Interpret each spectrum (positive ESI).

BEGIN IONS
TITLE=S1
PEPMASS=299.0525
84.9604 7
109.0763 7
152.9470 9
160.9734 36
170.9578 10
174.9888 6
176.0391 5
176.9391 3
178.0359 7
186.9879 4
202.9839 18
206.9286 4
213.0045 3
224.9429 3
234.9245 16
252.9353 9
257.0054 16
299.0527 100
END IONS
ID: Tentative composition C14H15Cl2N2O+. The selected precursor is its M+2 isotope peak. RT 786 s.

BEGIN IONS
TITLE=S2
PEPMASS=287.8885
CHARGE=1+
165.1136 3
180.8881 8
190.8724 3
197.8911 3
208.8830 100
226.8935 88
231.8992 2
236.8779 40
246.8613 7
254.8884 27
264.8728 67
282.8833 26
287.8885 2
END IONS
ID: Reads as inorganic or metal-containing ion. RT 786 s.

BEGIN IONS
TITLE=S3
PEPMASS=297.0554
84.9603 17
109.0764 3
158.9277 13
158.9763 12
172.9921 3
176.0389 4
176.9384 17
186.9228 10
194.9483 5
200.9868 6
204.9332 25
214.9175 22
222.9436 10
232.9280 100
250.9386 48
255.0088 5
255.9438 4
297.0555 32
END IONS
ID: Composition C14H15Cl2N2O+; not identified further. Some main peaks are unassigned, so the spectrum may be mixed. RT 785 s.

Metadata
Source given for the study: environmental samples
MS platform: Q Exactive
Preparation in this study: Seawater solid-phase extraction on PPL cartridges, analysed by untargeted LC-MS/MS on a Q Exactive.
Extract: PPL solid-phase extraction
Material: coastal sea water DOM
Title: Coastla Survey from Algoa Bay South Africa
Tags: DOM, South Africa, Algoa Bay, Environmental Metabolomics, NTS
